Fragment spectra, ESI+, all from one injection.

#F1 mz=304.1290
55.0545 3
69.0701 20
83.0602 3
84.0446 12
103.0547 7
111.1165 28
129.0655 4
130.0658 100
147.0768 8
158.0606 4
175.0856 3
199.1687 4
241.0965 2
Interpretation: Small ions: 147.0768 C5H11N2O3+, 111.1165 C8H15+, 103.0547 C8H7+, 84.0446 C4H6NO+, 69.0701 C5H9+. No formula scored well. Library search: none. tR 7.9 min.

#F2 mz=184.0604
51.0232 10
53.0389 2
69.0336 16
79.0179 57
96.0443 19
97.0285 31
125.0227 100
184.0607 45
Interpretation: Small ions: 97.0285 C5H5O2+, 96.0443 C5H6NO+, 79.0179 C5H3O+, 69.0336 C4H5O+, 51.0232 C4H3+. No formula scored well. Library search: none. tR 7.9 min.

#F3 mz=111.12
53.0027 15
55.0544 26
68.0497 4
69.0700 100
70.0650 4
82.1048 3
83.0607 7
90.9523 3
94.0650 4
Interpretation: No formula scored well. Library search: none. tR 7.9 min.

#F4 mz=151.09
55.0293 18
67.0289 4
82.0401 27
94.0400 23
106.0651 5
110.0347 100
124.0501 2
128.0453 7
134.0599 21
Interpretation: No formula scored well. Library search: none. tR 7.9 min.

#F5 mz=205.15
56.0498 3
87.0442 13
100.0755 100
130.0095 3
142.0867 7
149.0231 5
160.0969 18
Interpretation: No formula scored well. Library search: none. tR 7.9 min.

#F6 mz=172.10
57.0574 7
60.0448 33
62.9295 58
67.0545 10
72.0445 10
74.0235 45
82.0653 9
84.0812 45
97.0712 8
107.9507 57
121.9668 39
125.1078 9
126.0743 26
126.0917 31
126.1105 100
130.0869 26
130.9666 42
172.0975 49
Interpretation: No formula scored well. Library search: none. tR 7.9 min.

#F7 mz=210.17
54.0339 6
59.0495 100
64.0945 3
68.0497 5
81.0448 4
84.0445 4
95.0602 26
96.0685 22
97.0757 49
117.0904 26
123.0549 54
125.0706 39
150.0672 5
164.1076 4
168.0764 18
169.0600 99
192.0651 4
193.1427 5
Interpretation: Small ions: 97.0757 C5H9N2+, 95.0602 C5H7N2+. No formula scored well. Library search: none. tR 7.9 min.

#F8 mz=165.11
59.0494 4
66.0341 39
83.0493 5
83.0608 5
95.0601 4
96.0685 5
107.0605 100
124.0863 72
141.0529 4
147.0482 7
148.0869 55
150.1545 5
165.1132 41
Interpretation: No formula scored well. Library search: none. tR 7.9 min.

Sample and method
Organism: Homo sapiens
Mass spectrometer: Q Exactive
Study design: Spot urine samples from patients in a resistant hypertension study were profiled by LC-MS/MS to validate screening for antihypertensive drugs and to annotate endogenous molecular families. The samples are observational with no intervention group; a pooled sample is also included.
Sample metadata: method: pHILIC, Q Exactive, positive mode MS/MS; clinical group: resistant hypertension patients; smoking: NonSmoker; extract: chloroform/methanol/water (1:3:1); material: urine
Study: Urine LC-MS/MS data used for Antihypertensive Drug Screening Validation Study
